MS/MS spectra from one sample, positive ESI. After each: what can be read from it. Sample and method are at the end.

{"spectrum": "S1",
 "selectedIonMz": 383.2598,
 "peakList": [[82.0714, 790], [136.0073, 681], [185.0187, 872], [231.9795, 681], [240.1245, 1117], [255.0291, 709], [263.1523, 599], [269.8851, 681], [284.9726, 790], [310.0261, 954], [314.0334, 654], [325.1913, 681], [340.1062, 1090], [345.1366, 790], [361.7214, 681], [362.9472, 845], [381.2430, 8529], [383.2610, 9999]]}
Not annotated. RT 6.0 min.

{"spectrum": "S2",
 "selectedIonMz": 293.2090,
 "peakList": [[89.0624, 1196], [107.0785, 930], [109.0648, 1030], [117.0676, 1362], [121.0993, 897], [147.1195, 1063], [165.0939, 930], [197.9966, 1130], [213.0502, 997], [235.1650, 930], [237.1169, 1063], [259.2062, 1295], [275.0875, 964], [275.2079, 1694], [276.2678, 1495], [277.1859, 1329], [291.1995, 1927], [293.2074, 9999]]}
Unassigned. RT 6.0 min.

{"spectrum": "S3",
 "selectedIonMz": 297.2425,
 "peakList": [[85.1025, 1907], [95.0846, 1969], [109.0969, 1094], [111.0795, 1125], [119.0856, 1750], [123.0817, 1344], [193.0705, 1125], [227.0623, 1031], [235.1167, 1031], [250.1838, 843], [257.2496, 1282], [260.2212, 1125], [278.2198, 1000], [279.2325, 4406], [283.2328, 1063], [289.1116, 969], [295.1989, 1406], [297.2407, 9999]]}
Ion formula C18H33O3+; adduct and structure open. RT 6.0 min.

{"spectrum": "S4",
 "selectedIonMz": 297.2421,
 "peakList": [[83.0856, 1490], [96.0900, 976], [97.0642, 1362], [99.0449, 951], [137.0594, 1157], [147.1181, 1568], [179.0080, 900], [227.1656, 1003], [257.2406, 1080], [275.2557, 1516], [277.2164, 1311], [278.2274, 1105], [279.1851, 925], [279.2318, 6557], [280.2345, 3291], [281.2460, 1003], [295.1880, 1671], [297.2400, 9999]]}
Precursor loses H2O to 279.2318. By mass alone: 99.0449 C5H7O2+, 83.0856 C6H11+. RT 6.1 min.

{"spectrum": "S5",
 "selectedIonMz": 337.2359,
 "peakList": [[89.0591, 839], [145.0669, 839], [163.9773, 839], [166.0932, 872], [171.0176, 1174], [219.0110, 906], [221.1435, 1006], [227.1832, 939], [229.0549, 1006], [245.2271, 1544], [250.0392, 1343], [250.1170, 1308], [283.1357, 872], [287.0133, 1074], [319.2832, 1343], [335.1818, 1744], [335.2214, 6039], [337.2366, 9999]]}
Best ion formula, uncertain: C18H34NaO4+. Another ion of the same compound would help confirm this. RT 6.1 min.

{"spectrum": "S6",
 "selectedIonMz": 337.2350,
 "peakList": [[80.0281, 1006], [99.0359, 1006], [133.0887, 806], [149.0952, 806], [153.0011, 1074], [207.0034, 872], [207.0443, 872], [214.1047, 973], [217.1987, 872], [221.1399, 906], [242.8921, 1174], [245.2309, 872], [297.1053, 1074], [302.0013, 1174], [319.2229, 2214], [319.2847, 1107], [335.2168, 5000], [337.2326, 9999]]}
Ion formula C18H34NaO4+; adduct and structure open. Another ion of the same compound would help confirm this. RT 6.1 min.

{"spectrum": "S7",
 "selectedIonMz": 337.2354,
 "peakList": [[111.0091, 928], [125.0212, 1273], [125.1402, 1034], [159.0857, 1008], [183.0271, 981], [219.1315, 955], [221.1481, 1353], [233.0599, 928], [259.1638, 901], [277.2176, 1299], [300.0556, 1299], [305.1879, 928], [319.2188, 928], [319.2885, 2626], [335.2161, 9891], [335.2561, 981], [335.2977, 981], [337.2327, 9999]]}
Ion formula C18H34NaO4+; adduct and structure open. Another ion of the same compound would help confirm this. RT 6.1 min.

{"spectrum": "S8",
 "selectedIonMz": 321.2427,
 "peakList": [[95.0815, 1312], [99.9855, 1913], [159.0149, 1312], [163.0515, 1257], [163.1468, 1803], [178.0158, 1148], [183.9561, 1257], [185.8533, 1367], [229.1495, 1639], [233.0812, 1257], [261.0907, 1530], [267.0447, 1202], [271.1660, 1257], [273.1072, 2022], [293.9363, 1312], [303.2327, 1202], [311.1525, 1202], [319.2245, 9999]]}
Precursor loses H2O to 303.2327. RT 6.1 min.

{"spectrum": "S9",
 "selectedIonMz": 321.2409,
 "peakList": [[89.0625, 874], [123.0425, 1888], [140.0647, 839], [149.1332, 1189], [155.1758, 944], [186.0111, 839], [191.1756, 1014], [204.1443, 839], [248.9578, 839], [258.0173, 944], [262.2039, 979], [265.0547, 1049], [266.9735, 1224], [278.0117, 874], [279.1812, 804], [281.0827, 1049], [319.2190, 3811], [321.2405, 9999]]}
Ion formula C20H33O3+; adduct and structure open. This scan alone may not settle the call. RT 6.1 min.

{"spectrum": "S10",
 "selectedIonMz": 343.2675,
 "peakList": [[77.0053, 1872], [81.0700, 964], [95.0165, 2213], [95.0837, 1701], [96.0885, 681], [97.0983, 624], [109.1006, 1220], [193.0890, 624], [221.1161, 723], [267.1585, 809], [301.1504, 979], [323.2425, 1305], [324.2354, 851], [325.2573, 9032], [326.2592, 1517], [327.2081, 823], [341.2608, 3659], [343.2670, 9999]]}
Precursor loses H2O to 325.2573. By mass alone: 81.0700 C6H9+. RT 6.2 min.

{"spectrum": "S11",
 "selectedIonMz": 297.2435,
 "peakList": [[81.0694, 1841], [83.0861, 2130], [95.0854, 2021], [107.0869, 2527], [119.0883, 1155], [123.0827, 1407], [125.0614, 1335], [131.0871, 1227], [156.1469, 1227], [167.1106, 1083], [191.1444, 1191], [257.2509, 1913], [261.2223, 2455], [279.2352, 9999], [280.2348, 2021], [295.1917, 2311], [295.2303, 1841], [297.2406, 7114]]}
Best ion formula, uncertain: C18H33O3+. This scan alone may not settle the call. RT 6.2 min.

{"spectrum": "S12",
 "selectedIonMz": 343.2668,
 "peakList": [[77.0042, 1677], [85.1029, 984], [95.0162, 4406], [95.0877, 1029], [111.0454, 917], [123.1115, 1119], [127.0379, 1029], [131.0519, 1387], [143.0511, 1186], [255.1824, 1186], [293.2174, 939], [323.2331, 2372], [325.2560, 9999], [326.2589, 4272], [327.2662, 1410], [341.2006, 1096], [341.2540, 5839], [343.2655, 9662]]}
Tentative formulas, best first: C20H39O2S+, score 0.14. Precursor loses H2O to 325.2560. By mass alone: 111.0454 C6H7O2+. RT 6.2 min.

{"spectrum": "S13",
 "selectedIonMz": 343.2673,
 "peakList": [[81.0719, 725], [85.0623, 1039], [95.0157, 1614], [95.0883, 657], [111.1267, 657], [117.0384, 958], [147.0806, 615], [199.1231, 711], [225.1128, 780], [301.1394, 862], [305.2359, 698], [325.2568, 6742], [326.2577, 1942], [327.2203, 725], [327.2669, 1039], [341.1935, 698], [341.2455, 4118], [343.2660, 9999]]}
Best ion formula, uncertain: C20H39O2S+. RT 6.2 min.

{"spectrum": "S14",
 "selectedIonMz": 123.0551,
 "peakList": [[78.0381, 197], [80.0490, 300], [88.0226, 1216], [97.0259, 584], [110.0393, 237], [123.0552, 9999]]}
Best ion formula, uncertain: C6H7N2O+. RT 6.2 min.

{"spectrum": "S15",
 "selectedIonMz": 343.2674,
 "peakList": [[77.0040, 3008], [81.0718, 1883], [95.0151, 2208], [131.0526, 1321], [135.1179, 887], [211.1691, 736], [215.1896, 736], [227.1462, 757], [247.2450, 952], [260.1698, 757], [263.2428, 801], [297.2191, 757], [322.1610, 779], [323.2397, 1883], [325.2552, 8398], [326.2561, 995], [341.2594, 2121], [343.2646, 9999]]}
Precursor loses H2O to 325.2552. By mass alone: 135.1179 C10H15+. RT 6.2 min.

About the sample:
MS platform: maXis
Study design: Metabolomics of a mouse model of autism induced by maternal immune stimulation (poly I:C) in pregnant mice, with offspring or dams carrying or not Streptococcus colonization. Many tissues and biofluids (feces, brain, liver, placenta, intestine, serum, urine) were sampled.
Run details: run type: blank
Project: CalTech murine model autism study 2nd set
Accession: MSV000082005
